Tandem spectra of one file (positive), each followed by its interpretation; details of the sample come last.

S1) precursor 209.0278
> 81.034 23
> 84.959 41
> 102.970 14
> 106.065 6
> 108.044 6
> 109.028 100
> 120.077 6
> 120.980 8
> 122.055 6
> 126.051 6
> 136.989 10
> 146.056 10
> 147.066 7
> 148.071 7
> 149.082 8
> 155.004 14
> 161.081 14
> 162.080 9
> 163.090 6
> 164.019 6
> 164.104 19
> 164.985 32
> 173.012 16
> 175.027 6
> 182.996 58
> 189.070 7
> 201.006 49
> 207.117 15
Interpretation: Small ions: 109.028 C6H5O2+, 81.034 C5H5O+. Observed at 36 s.

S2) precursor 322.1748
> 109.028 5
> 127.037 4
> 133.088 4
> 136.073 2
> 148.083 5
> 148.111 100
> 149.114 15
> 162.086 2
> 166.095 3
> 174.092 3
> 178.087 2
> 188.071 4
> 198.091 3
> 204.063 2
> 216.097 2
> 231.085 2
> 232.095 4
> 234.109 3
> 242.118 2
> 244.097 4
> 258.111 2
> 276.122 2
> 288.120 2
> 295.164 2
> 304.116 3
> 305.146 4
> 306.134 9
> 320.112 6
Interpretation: Ion formula probably C16H24N3O4+. Observed at 40 s.
Peak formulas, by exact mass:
- 109.028: C6H5O2+
- 148.111: C10H14N+ loss of C6H10N2O4

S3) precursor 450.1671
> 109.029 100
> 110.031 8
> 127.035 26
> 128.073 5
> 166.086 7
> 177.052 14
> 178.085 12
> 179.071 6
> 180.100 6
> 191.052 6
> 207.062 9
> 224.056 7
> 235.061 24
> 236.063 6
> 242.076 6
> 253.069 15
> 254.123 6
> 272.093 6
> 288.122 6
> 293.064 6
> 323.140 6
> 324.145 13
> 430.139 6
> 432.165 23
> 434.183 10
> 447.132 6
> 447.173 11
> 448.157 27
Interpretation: Small ions: 166.086 C9H12NO2+, 109.029 C6H5O2+. Observed at 42 s.

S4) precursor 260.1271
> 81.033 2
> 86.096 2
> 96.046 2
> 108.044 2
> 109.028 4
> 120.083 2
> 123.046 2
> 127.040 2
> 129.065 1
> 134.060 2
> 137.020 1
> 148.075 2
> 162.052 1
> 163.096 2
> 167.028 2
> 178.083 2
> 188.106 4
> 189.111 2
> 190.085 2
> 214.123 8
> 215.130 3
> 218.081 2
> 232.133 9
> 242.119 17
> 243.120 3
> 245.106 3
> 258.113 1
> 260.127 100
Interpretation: Ion formula probably C15H18NO3+. Observed at 44 s.

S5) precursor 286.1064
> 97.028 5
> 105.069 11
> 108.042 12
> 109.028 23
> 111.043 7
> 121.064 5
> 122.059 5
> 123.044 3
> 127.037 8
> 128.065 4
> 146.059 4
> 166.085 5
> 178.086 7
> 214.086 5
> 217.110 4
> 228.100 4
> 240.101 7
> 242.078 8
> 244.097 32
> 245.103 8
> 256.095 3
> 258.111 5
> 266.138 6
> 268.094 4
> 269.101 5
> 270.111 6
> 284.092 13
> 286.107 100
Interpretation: Ion formula probably C16H16NO4+. Observed at 50 s.
Peak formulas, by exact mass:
- 97.028: C5H5O2+ loss of C11H11NO2
- 105.069: C8H9+ loss of C8H7NO4
- 109.028: C6H5O2+ loss of C10H11NO2
- 111.043: C6H7O2+ loss of C10H9NO2
- 121.064: C8H9O+ loss of C8H7NO3
- 122.059: C7H8NO+ loss of C9H8O3
- 123.044: C7H7O2+ loss of C9H9NO2
- 146.059: C9H8NO+ loss of C7H8O3
- 166.085: C9H12NO2+ loss of C7H4O2
- 178.086: C10H12NO2+ loss of C6H4O2
- 214.086: C13H12NO2+ loss of C3H4O2
- 228.100: C14H14NO2+ loss of C2H2O2
- 240.101: C15H14NO2+ loss of CH2O2
- 244.097: C14H14NO3+ loss of C2H2O
- 245.103: C14H15NO3+•
- 256.095: C15H14NO3+ loss of CH2O
- 258.111: C15H16NO3+ loss of CO
- 286.107: C16H16NO4+ (precursor)

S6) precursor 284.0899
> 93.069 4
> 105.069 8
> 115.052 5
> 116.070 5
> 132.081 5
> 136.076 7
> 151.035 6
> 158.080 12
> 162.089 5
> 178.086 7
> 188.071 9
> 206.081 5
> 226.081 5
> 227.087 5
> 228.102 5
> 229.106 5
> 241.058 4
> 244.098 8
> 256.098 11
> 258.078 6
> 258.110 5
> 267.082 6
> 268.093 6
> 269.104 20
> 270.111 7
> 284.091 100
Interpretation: Small ions: 132.081 C9H10N+, 116.070 C5H10NO2+, 105.069 C8H9+, 93.069 C7H9+. Observed at 68 s.

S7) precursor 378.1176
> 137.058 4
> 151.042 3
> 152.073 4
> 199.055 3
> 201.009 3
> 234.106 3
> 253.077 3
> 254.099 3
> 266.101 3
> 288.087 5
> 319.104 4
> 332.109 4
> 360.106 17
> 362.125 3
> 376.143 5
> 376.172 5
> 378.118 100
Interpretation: Losses from the precursor: H2O to 360.106. Tentative formulas, best first: C18H19F2N3O2P+ (score 0.75, explains 76%). The first would be C18H18F2N3O2P as [M+H]+. Observed at 78 s.

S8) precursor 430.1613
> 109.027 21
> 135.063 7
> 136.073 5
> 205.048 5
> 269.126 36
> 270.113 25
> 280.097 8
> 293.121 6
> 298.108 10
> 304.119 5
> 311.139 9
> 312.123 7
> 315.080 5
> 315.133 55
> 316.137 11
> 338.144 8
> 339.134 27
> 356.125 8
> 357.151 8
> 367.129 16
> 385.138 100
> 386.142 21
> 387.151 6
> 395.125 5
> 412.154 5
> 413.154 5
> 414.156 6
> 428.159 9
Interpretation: Ion C21H24N3O7+, likely [M+H]+ of C21H23N3O7; structure open. Observed at 79 s.
Peak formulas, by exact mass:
- 109.027: C6H5O2+
- 205.048: C11H9O4+
- 269.126: C16H17N2O2+ loss of C5H7NO5
- 270.113: C16H16NO3+ loss of C5H8N2O4
- 280.097: C17H14NO3+ loss of C4H10N2O4
- 311.139: C18H19N2O3+ loss of C3H5NO4
- 312.123: C18H18NO4+ loss of C3H6N2O3
- 315.133: C17H19N2O4+ loss of C4H5NO3
- 339.134: C19H19N2O4+ loss of C2H5NO3
- 367.129: C20H19N2O5+ loss of CH5NO2
- 385.138: C20H21N2O6+ loss of CH3NO
Chance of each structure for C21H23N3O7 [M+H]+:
- NC1Cc2ccc(O)c(c2)Oc2ccc(cc2)CC(C(=O)O)NC(=O)C(CO)NC1=O, p=48%
- NC1Cc2cc(ccc2O)-c2ccc(O)c(c2)CC(C(=O)O)NC(=O)C(CO)NC1=O, p=9%
- not listed, p=43%

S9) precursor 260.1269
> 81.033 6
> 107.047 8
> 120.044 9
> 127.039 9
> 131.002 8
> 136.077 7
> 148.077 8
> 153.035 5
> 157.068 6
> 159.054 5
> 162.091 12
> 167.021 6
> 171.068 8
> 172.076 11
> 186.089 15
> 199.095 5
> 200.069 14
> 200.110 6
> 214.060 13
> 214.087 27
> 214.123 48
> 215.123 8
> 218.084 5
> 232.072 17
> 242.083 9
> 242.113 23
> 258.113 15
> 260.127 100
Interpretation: Small ions: 127.039 C6H7O3+. Observed at 85 s.

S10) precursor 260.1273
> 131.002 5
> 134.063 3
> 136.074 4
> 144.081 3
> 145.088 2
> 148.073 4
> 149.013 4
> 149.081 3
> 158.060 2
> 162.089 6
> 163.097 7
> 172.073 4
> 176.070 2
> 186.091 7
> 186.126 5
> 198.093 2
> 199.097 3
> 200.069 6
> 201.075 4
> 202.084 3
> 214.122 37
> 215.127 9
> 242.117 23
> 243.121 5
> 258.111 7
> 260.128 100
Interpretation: Losses from the precursor: CH2O2 to 214.122, C2H2O3 to 186.126. Tentative formulas, best first: C15H18NO3+ (score 0.91, explains 36%). The first would be C15H17NO3 as [M+H]+. Assuming C15H18NO3+: assigned ions: 242.117 C15H16NO2+, 214.122 C14H16NO+, 186.091 C12H12NO+, 176.070 C10H10NO2+, 158.060 C10H8NO+, 144.081 C10H10N+. Observed at 107 s.

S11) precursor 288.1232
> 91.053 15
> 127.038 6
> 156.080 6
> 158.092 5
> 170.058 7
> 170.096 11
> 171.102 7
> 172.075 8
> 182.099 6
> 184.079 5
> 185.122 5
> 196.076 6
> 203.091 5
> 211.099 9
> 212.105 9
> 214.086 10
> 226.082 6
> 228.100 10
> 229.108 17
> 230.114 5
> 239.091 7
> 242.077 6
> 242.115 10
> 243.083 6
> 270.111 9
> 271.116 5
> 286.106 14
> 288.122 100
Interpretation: Ion formula probably C16H18NO4+. This scan alone may not settle the call. Observed at 118 s.

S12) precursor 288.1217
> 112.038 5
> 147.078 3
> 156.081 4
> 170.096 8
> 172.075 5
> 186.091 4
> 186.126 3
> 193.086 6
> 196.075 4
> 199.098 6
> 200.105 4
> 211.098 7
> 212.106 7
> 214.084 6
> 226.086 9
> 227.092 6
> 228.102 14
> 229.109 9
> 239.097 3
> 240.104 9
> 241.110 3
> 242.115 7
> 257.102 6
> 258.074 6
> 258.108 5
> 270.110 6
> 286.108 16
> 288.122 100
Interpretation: Ion formula C16H18NO4+; adduct and structure open. Observed at 177 s.
Peak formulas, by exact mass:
- 156.081: C11H10N+ loss of C5H8O4
- 170.096: C12H12N+ loss of C4H6O4
- 172.075: C11H10NO+ loss of C5H8O3
- 186.091: C12H12NO+ loss of C4H6O3
- 186.126: C13H16N+ loss of C3H2O4
- 193.086: C11H13O3+ loss of C5H5NO
- 196.075: C13H10NO+ loss of C3H8O3
- 199.098: C13H13NO+•
- 211.098: C14H13NO+•
- 212.106: C14H14NO+ loss of C2H4O3
- 226.086: C14H12NO2+ loss of C2H6O2
- 227.092: C14H13NO2+•
- 228.102: C14H14NO2+ loss of C2H4O2
- 229.109: C14H15NO2+•
- 258.074: C14H12NO4+ loss of C2H6
- 270.110: C16H16NO3+ loss of H2O
- 288.122: C16H18NO4+ (precursor)

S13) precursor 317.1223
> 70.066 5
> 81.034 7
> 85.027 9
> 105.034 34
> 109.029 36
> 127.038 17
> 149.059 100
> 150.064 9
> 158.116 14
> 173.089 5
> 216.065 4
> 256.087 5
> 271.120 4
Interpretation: Ion formula probably C14H21O8+. The call may need more than this one scan. Observed at 199 s.
Peak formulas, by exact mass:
- 81.034: C5H5O+
- 85.027: C4H5O2+
- 105.034: C7H5O+
- 127.038: C6H7O3+ loss of C8H14O5
- 149.059: C9H9O2+ loss of C5H12O6

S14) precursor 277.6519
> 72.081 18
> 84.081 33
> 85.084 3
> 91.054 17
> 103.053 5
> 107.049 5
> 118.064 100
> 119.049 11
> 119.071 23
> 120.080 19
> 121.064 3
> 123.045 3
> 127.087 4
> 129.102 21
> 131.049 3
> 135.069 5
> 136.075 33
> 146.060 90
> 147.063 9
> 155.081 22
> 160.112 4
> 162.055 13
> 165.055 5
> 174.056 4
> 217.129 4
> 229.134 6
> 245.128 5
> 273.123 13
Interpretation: Small ions: 72.081 C4H10N+. Observed at 207 s.

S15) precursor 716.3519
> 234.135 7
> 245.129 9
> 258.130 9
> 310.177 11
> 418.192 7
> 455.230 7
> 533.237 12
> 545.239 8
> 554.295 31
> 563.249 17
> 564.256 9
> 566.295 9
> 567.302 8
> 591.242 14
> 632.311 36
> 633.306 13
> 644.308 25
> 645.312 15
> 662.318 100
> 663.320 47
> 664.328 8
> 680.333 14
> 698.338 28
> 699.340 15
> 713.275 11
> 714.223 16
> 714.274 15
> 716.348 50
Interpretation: Losses from the precursor: H2O to 698.338, 3 H2O to 662.318, C6H10O5 to 554.295. Observed at 208 s.

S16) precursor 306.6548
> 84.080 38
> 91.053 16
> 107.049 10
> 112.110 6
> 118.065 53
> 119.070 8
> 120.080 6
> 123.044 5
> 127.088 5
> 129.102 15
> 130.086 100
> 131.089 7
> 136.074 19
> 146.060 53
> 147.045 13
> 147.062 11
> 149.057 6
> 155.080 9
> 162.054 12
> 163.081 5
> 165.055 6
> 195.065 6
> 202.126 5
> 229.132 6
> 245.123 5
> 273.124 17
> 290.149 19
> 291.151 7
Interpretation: Small ions: 84.080 C5H10N+. Often a marker: 84.080 (lysine or pipecolate immonium); isomers are possible. Observed at 210 s.

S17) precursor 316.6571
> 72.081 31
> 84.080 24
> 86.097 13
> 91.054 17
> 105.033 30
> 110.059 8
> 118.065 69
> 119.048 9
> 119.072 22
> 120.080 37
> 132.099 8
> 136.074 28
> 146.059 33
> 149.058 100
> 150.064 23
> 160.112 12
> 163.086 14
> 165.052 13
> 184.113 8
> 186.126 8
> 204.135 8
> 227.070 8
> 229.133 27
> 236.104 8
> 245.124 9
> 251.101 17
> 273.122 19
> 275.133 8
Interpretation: Small ions: 91.054 C7H7+, 86.097 C5H12N+, 84.080 C5H10N+, 72.081 C4H10N+. Often a marker: 91.054 (benzyl or tropylium), 84.080 (lysine or pipecolate immonium); isomers are possible. Observed at 212 s.

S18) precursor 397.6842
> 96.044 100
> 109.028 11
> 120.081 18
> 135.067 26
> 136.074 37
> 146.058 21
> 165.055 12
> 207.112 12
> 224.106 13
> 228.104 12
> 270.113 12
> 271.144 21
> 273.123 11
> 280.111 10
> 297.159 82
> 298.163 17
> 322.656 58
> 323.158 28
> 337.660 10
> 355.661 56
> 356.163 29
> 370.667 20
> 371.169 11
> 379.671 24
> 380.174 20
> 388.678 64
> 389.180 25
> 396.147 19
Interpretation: Losses from the precursor: H2O to 379.671. Small ions: 120.081 C8H10N+, 109.028 C6H5O2+, 96.044 C5H6NO+. Often a marker: 120.081 (phenylalanine immonium); isomers are possible. Observed at 215 s.

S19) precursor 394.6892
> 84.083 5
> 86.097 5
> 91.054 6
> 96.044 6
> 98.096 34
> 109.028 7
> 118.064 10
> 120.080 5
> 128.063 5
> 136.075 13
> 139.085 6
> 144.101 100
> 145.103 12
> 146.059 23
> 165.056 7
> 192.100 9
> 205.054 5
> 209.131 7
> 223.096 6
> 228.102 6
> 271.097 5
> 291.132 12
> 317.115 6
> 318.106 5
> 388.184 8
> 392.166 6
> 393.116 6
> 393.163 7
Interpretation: Small ions: 120.080 C8H10N+, 98.096 C6H12N+, 91.054 C7H7+, 86.097 C5H12N+. Observed at 220 s.

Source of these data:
Source given for the study: food metagenome
Acquired on: maXis
Run details: food category: food_source_plant; material: Balsamic_vinegar; extract: ethanol-water (9:1); setting: liquid; method: C18 reverse phase UHPLC, ESI positive, Bruker maXis impact HD
Project: GFOP - Food - Beverage - Data set 1
Keywords: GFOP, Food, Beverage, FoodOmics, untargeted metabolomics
